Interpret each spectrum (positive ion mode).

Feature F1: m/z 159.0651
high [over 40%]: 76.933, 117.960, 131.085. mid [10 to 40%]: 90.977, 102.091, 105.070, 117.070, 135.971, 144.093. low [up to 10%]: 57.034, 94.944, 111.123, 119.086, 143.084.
Likely inorganic or metal-containing ion. This scan alone may not settle the call. Observed at 6.1 min.

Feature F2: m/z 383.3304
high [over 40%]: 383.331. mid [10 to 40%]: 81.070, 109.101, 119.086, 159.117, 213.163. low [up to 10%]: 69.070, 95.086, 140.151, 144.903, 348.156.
Tentatively 7alpha,25-dihydroxycholesterol, CC(CCCC(C)(C)O)C1CCC2C3C(O)C=C4CC(O)CCC4(C)C3CCC12C or a related isomer (C27H46O3, [M+H-2H2O]+). Observed at 6.0 min.
Fragment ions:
383.331 = C27H43O+ (precursor)
213.163 = C16H21+
159.117 = C12H15+
119.086 = C9H11+
109.101 = C8H13+
95.086 = C7H11+
81.070 = C6H9+
69.070 = C5H9+

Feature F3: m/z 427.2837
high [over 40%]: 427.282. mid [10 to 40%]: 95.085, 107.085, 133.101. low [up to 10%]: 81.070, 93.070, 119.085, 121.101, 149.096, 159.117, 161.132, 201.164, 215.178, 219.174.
Best ion formula, uncertain: C27H39O4+. This scan alone may not settle the call. Observed at 6.0 min.
Fragment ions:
427.282 = C27H39O4+ (precursor)
219.174 = C15H23O+
215.178 = C16H23+
201.164 = C15H21+
161.132 = C12H17+
159.117 = C12H15+
149.096 = C10H13O+
133.101 = C10H13+
121.101 = C9H13+
119.085 = C9H11+
107.085 = C8H11+
95.085 = C7H11+
93.070 = C7H9+
81.070 = C6H9+

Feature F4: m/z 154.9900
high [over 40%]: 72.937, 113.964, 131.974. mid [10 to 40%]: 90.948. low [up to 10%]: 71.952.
Likely inorganic or metal-containing ion. Observed at 6.2 min.

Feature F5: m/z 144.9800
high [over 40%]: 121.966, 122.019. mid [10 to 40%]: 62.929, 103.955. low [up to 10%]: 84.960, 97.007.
Likely inorganic or metal-containing ion. Observed at 5.9 min.

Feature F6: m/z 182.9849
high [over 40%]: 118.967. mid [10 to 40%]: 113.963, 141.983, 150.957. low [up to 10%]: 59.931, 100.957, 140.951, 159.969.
Likely inorganic or metal-containing ion. Observed at 6.2 min.

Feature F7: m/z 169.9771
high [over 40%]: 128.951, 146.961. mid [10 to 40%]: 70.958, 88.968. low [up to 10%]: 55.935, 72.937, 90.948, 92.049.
Likely inorganic or metal-containing ion. Observed at 6.3 min.

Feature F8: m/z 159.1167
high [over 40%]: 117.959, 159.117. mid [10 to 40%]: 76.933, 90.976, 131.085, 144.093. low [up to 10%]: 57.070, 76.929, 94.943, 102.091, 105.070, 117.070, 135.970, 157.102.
Composition C12H15+; not identified further. This scan alone may not settle the call. Observed at 6.4 min.

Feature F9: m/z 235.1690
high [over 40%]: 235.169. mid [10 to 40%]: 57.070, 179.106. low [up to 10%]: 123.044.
[M+H]+ of C15H22O2, probably 3,5-Ditert-butyl-4-hydroxybenzaldehyde, CC(C)(C)c1cc(C=O)cc(C(C)(C)C)c1O. Observed at 6.3 min.
Possible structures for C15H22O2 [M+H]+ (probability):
0.88 3,5-Ditert-butyl-4-hydroxybenzaldehyde, CC(C)(C)c1cc(C=O)cc(C(C)(C)C)c1O
0.06 3,5-Di-tert-butylsalicylaldehyde, CC(C)(C)c1cc(C=O)c(O)c(C(C)(C)C)c1
0.06 something else
Fragment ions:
235.169 = C15H23O2+ (precursor)
179.106 = C11H15O2+ from *c1cc(C=O)cc(C(C)(C)C)c1O
123.044 = C7H7O2+
57.070 = C4H9+ from *C(C)(C)C

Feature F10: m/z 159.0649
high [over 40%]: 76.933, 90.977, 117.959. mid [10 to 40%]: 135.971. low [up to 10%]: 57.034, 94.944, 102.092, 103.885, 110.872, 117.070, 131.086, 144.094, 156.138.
Likely inorganic or metal-containing ion. This scan alone may not settle the call. Observed at 6.5 min.

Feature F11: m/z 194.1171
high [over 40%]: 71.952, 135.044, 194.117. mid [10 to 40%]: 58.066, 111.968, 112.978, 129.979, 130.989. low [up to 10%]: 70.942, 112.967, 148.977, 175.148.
Likely formula C11H16NO2 ([M]+, ion C11H16NO2+). Observed at 6.0 min.

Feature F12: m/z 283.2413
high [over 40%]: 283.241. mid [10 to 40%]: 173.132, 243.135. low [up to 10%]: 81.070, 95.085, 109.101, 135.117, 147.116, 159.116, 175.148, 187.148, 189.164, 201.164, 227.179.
Composition C21H31+; not identified further. Observed at 6.1 min.
Possible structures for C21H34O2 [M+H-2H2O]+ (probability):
0.16 C=CC1CCC2C3C(O)CC4CC(O)CCC4(C)C3CCC12C
0.09 C=CC1CCC2C3CCC4CC(O)CCC4(C)C3CC(O)C12C
0.75 something else
Fragment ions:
283.241 = C21H31+ (precursor)
227.179 = C17H23+
201.164 = C15H21+
189.164 = C14H21+
187.148 = C14H19+
175.148 = C13H19+
173.132 = C13H17+
159.116 = C12H15+
147.116 = C11H15+
135.117 = C10H15+
109.101 = C8H13+
95.085 = C7H11+
81.070 = C6H9+

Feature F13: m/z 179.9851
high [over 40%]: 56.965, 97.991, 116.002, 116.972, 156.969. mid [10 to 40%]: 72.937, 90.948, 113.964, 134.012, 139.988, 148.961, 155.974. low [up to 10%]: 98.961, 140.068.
Likely inorganic or metal-containing ion. Observed at 6.6 min.

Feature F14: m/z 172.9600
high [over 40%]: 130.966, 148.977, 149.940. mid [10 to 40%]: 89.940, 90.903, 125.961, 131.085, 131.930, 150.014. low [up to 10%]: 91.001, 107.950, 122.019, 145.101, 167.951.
Likely inorganic or metal-containing ion. Observed at 6.2 min.

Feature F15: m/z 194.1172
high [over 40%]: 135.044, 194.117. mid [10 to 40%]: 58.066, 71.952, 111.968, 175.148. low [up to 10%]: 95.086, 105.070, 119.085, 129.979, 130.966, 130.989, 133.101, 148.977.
Likely formula C11H16NO2 ([M]+, ion C11H16NO2+). Observed at 6.4 min.
Possible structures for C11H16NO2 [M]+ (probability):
0.48 (4-carboxyphenyl)methyl-trimethylazanium, C[N+](C)(C)Cc1ccc(C(=O)O)cc1
0.03 (3-carboxyphenyl)methyl-trimethylazanium, C[N+](C)(C)Cc1cccc(C(=O)O)c1
0.49 something else
Fragment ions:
194.117 = C11H16NO2+ (precursor)
135.044 = C8H7O2+
133.101 = C10H13+
119.085 = C9H11+
105.070 = C8H9+
95.086 = C7H11+
58.066 = C3H8N+

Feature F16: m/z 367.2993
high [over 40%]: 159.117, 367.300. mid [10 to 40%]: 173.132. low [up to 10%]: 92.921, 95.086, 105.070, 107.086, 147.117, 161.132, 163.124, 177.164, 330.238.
Best ion formula, uncertain: C26H39O+. Observed at 6.4 min.
Possible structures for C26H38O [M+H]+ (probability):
0.19 Cc1ccc(C2CCC3C4CCC5CC(O)CCC5(C)C4CCC23C)cc1
0.07 Cc1cccc(C2CCC3C4CCC5CC(O)CCC5(C)C4CCC23C)c1
0.74 something else
Fragment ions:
367.300 = C26H39O+ (precursor)
177.164 = C13H21+
173.132 = C13H17+
161.132 = C12H17+
159.117 = C12H15+
147.117 = C11H15+
107.086 = C8H11+
105.070 = C8H9+
95.086 = C7H11+

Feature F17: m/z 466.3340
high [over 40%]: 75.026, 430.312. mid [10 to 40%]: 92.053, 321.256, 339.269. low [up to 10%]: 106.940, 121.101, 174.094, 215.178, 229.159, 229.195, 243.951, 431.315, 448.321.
Tentatively CSCCNC(=O)CCC(C)C1CCC2C3CCC4CC(O)CCC4(C)C3CC(O)C12C or a related isomer (C27H47NO3S, [M+H]+). Class: Steroids and steroid derivatives. Observed at 5.9 min.
Possible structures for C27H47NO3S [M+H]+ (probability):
0.39 CSCCNC(=O)CCC(C)C1CCC2C3CCC4CC(O)CCC4(C)C3CC(O)C12C
0.19 CSCCNC(=O)CCC(C)C1CCC2C3C(O)CC4CC(O)CCC4(C)C3CCC12C
0.42 something else
Fragment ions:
430.312 = C27H44NOS+
339.269 = C24H35O+
229.195 = C17H25+
229.159 = C16H21O+
174.094 = C8H16NOS+
121.101 = C9H13+
92.053 = C3H10NS+
75.026 = C3H7S+

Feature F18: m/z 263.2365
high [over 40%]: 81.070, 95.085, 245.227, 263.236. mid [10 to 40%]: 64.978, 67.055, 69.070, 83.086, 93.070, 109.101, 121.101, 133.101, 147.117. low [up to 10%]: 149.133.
Composition C18H31O+; not identified further. Observed at 6.4 min.
Fragment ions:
263.236 = C18H31O+ (precursor)
149.133 = C11H17+
147.117 = C11H15+
133.101 = C10H13+
121.101 = C9H13+
109.101 = C8H13+
95.085 = C7H11+
93.070 = C7H9+
83.086 = C6H11+
81.070 = C6H9+
69.070 = C5H9+
67.055 = C5H7+

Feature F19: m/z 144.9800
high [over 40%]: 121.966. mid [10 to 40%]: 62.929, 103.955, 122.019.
Likely inorganic or metal-containing ion. Observed at 6.6 min.

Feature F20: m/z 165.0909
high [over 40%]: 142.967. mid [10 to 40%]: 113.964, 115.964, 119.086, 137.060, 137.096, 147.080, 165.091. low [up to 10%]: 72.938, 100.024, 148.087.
Best ion formula, uncertain: C10H13O2+. Much of the strong signal is not assigned to this ion. Observed at 6.1 min.

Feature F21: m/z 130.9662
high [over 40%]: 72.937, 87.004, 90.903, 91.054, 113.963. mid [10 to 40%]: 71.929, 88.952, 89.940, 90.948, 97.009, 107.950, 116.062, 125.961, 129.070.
Likely inorganic or metal-containing ion. Observed at 6.1 min.

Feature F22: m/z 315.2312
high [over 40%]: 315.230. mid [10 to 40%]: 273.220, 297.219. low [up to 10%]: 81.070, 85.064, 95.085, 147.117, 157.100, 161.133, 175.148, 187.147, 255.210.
Composition C21H31O2+; not identified further. Class: Steroids and steroid derivatives. Observed at 5.9 min.
Possible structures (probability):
0.30 Alfaxalone, CC(=O)C1CCC2C3CCC4CC(O)CCC4(C)C3C(=O)CC12C as [M+H-H2O]+
0.10 CC(=O)C1CCC2C3CCC4CC(=O)CCC4(C)C3=CCC12C as [M+H]+
0.60 something else
Fragment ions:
315.230 = C21H31O2+ (precursor)
255.210 = C19H27+
187.147 = C14H19+
175.148 = C13H19+
161.133 = C12H17+
147.117 = C11H15+
95.085 = C7H11+
85.064 = C5H9O+
81.070 = C6H9+

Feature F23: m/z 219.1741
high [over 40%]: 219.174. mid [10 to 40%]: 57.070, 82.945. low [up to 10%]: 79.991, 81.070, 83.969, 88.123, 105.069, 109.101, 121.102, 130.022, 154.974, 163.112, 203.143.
Likely formula C15H22O ([M+H]+, ion C15H23O+). Observed at 6.6 min.
Possible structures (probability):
0.30 3,5-Di-tert-butylbenzaldehyde, CC(C)(C)c1cc(C=O)cc(C(C)(C)C)c1 as [M+H]+
0.04 3,5-Di-tert-butyl-4-hydroxybenzyl alcohol, CC(C)(C)c1cc(CO)cc(C(C)(C)C)c1O as [M+H-H2O]+
0.04 1-(4-tert-butylphenyl)-2,2-dimethylpropan-1-one, CC(C)(C)C(=O)c1ccc(C(C)(C)C)cc1 as [M+H]+
0.62 something else
Fragment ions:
219.174 = C15H23O+ (precursor)
203.143 = C14H19O+
163.112 = C11H15O+
121.102 = C9H13+
109.101 = C8H13+
105.069 = C8H9+
81.070 = C6H9+
57.070 = C4H9+

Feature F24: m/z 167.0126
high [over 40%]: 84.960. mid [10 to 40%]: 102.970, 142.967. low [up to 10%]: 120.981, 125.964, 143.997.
Likely inorganic or metal-containing ion. Observed at 5.9 min.

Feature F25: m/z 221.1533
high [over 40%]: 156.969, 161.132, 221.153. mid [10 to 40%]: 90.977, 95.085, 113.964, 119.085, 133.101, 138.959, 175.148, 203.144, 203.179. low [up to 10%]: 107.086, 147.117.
Likely formula C14H20O2 ([M+H]+, ion C14H21O2+). Observed at 6.4 min.

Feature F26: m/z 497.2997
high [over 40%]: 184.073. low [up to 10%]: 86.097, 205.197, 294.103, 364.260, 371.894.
Small ions: 86.097 C5H12N+. Tentative formulas, best first: C29H41N2O5+ 0.12. Observed at 6.1 min.

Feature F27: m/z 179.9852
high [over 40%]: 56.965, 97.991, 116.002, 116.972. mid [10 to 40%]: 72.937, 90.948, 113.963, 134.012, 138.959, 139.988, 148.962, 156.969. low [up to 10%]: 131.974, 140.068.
Likely inorganic or metal-containing ion. Observed at 6.2 min.

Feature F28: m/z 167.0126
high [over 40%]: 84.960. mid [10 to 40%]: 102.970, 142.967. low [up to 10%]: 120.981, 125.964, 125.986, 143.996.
Likely inorganic or metal-containing ion. Observed at 6.3 min.

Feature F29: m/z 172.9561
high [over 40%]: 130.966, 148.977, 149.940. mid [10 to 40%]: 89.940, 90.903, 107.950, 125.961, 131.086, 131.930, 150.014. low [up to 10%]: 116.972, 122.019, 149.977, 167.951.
Likely inorganic or metal-containing ion. Observed at 6.5 min.

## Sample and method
Organism: Rattus
Mass spectrometer: Q Exactive
Study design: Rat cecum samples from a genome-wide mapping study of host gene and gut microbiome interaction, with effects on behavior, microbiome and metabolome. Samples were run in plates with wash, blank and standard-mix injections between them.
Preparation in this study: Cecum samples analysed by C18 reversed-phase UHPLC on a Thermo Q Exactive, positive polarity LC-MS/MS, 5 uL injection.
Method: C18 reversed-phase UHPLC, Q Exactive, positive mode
Material: cecum
Project: SEED - Rat Cecum
Tags: SEED, CMI, rat, cecum
